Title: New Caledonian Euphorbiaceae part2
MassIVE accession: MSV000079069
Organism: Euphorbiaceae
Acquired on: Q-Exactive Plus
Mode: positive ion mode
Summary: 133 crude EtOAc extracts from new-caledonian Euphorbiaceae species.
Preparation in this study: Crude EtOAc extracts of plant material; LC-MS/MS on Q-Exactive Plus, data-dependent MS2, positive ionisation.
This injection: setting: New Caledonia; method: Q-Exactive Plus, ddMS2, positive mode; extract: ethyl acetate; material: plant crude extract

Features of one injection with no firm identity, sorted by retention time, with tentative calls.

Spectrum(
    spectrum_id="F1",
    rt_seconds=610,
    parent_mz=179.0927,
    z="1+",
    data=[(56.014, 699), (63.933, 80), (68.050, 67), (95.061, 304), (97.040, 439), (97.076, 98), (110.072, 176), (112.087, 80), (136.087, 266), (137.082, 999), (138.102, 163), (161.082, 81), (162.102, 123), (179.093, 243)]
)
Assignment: By mass alone: 161.082 C8H9N4+, 137.082 C6H9N4+, 136.087 C7H10N3+, 112.087 C5H10N3+, 110.072 C5H8N3+, 97.076 C5H9N2+, 97.040 C4H5N2O+, 95.061 C5H7N2+. Commonly read as 110.072 (histidine immonium), though other structures fit. No confident formula. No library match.

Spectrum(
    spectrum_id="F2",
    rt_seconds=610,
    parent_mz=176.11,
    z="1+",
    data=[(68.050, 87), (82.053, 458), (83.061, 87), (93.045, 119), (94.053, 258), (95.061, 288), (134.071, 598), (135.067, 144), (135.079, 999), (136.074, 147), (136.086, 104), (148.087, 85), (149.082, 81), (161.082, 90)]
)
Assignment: No confident formula. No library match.

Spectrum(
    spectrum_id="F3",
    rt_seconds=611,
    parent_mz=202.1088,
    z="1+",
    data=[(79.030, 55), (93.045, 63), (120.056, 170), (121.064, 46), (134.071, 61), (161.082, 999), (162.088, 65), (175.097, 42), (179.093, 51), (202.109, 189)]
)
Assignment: By mass alone: 161.082 C8H9N4+, 134.071 C7H8N3+, 120.056 C6H6N3+, 93.045 C5H5N2+, 79.030 C4H3N2+. No confident formula. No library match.

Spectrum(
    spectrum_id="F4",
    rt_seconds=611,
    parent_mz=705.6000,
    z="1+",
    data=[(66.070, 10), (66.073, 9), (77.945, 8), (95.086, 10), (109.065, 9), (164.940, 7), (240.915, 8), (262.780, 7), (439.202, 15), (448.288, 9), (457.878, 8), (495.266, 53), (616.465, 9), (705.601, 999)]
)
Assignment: By mass alone: 109.065 C7H9O+, 95.086 C7H11+. No confident formula. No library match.

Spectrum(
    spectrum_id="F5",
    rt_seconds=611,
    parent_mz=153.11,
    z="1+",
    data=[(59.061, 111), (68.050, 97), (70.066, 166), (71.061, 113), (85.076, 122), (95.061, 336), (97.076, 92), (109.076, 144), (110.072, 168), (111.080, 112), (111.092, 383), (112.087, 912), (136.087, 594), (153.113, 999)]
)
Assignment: By mass alone: 85.076 C4H9N2+, 71.061 C3H7N2+, 70.066 C4H8N+. Commonly read as 70.066 (proline immonium), though other structures fit. No confident formula. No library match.

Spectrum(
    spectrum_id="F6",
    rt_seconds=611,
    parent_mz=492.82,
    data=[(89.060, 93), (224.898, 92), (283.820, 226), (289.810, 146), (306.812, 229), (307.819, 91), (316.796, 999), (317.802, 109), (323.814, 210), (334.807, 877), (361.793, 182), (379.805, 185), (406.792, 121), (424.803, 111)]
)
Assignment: Likely inorganic or metal-containing ion. (p = 0.80)

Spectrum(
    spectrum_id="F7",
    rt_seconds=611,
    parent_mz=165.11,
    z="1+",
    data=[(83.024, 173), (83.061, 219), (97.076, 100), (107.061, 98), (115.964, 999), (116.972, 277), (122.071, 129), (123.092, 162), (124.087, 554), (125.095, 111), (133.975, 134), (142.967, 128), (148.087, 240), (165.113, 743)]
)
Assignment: By mass alone: 97.076 C5H9N2+, 83.061 C4H7N2+. No confident formula. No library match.

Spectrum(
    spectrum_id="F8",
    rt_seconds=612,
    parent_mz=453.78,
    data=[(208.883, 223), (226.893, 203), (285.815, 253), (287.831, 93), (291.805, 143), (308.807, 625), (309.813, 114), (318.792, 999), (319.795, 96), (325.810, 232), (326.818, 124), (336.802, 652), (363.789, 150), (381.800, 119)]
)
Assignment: Likely inorganic or metal-containing ion. (p = 0.80)

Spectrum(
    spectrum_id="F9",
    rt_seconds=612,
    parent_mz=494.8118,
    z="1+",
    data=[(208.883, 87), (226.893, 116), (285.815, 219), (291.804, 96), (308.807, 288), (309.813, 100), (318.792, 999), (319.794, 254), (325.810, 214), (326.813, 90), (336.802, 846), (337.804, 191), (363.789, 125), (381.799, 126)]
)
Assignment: Likely inorganic or metal-containing ion. (p = 0.80)

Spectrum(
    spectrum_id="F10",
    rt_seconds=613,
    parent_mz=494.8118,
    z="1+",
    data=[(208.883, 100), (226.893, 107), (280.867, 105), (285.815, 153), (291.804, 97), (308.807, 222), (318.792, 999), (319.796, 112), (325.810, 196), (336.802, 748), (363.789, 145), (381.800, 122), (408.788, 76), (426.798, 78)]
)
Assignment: Likely inorganic or metal-containing ion. (p = 0.80)

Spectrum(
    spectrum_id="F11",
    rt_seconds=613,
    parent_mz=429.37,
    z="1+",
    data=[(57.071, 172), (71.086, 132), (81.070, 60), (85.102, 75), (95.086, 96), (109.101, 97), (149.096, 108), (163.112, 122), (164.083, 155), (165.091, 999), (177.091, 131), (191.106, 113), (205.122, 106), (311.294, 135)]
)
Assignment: By mass alone: 163.112 C11H15O+, 149.096 C10H13O+, 109.101 C8H13+, 95.086 C7H11+, 85.102 C6H13+, 81.070 C6H9+, 71.086 C5H11+. No confident formula. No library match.

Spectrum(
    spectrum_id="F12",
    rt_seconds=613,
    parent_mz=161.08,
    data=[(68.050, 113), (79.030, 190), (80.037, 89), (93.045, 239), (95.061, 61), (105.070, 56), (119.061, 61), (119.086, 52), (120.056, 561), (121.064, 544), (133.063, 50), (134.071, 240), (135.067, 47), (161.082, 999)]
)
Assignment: By mass alone: 95.061 C5H7N2+, 93.045 C5H5N2+, 79.030 C4H3N2+, 68.050 C4H6N+. No confident formula. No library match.

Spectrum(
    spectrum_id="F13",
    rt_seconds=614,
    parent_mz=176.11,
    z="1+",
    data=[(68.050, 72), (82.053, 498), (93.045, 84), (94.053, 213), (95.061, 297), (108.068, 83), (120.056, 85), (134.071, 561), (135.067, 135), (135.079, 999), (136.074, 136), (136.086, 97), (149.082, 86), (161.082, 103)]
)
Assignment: No confident formula. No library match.

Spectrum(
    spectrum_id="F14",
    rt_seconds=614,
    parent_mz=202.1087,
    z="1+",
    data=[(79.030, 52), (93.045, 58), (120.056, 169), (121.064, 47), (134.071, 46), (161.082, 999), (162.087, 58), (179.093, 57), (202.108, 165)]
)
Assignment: By mass alone: 161.082 C8H9N4+, 120.056 C6H6N3+, 93.045 C5H5N2+, 79.030 C4H3N2+. No confident formula. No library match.

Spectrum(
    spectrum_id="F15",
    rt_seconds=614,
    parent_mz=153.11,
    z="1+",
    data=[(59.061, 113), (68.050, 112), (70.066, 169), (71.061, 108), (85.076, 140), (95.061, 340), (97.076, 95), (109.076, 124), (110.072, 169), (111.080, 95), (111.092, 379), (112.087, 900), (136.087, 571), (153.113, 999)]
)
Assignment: By mass alone: 85.076 C4H9N2+, 71.061 C3H7N2+, 70.066 C4H8N+. Commonly read as 70.066 (proline immonium), though other structures fit. No confident formula. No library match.

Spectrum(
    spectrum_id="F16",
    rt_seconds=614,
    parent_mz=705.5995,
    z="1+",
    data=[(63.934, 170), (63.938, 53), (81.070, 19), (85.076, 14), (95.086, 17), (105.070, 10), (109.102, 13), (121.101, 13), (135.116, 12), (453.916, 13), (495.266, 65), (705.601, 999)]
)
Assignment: By mass alone: 109.102 C8H13+, 105.070 C8H9+, 95.086 C7H11+, 85.076 C4H9N2+, 81.070 C6H9+. No confident formula. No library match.

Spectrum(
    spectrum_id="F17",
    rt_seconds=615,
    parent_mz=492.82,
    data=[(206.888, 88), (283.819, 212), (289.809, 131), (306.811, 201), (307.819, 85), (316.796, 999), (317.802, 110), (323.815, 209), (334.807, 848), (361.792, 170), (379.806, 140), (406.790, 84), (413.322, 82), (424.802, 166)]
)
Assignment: Likely inorganic or metal-containing ion. (p = 0.80)

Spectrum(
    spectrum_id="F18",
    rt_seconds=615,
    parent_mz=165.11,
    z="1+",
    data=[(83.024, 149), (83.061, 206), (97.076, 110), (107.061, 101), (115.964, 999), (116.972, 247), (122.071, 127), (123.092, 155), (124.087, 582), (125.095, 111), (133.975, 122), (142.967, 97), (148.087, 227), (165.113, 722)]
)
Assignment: By mass alone: 97.076 C5H9N2+, 83.061 C4H7N2+. No confident formula. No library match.

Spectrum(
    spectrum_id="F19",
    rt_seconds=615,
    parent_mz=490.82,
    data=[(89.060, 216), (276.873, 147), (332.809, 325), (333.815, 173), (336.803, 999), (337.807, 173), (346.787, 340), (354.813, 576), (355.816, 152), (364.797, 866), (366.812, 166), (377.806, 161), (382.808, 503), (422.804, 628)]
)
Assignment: Likely inorganic or metal-containing ion. (p = 0.80)

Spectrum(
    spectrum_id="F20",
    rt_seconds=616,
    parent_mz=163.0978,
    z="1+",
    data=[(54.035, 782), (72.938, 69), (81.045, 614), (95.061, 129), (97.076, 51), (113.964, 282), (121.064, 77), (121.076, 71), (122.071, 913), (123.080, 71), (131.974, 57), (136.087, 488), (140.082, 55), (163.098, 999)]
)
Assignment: By mass alone: 136.087 C7H10N3+, 123.080 C8H11O+, 122.071 C6H8N3+, 121.076 C7H9N2+, 95.061 C5H7N2+, 81.045 C4H5N2+. No confident formula. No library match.

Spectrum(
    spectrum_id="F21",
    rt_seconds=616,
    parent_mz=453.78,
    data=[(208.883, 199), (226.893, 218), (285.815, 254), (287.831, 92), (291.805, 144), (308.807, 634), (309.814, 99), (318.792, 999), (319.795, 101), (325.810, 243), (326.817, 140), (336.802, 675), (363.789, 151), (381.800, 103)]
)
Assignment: Likely inorganic or metal-containing ion. (p = 0.80)

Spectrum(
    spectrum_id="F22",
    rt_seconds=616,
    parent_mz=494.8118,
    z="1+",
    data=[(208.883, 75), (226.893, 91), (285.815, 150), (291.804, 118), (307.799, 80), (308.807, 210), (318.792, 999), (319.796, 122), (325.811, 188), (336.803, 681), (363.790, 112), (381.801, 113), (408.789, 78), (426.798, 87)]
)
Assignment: Likely inorganic or metal-containing ion. (p = 0.80)

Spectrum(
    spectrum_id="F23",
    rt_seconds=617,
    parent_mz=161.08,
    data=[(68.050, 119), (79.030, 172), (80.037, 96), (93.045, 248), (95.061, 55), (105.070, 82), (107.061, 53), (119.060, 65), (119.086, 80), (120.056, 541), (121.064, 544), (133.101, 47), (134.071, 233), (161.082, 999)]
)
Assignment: By mass alone: 107.061 C6H7N2+, 95.061 C5H7N2+, 93.045 C5H5N2+, 79.030 C4H3N2+, 68.050 C4H6N+. No confident formula. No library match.

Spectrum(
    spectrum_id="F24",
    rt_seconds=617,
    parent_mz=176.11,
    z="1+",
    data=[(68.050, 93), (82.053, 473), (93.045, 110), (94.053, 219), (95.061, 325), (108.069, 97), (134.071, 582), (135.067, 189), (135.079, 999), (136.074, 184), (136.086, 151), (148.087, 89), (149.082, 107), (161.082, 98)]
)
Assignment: No confident formula. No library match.

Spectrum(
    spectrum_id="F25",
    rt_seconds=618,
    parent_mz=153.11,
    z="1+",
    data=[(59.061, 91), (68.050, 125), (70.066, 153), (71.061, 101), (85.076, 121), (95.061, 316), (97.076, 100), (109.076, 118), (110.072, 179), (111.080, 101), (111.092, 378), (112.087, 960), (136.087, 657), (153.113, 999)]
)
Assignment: By mass alone: 85.076 C4H9N2+, 71.061 C3H7N2+, 70.066 C4H8N+. Commonly read as 70.066 (proline immonium), though other structures fit. No confident formula. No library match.

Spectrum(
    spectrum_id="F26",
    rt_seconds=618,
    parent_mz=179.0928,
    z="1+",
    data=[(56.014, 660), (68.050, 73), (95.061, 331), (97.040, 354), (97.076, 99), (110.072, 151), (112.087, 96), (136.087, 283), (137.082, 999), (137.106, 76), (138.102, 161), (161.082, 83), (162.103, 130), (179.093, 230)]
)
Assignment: By mass alone: 161.082 C8H9N4+, 137.082 C6H9N4+, 136.087 C7H10N3+, 112.087 C5H10N3+, 110.072 C5H8N3+, 97.076 C5H9N2+, 97.040 C4H5N2O+, 95.061 C5H7N2+. Commonly read as 110.072 (histidine immonium), though other structures fit. No confident formula. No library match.

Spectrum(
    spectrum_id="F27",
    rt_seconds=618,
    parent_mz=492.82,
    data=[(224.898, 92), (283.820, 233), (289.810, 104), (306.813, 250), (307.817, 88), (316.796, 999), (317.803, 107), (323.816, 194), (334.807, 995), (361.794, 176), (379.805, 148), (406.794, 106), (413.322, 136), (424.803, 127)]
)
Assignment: Likely inorganic or metal-containing ion. (p = 0.80)

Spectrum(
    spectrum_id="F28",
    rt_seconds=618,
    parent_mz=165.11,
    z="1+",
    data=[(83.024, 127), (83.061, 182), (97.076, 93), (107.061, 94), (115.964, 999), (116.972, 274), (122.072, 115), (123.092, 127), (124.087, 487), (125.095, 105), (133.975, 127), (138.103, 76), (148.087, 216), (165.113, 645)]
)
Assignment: By mass alone: 97.076 C5H9N2+, 83.061 C4H7N2+. No confident formula. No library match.

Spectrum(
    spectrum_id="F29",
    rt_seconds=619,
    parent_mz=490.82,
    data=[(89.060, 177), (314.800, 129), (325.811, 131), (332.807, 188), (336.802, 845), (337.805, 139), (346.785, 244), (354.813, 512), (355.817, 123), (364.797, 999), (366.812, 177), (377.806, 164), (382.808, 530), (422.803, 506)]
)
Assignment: Likely inorganic or metal-containing ion. (p = 0.80)
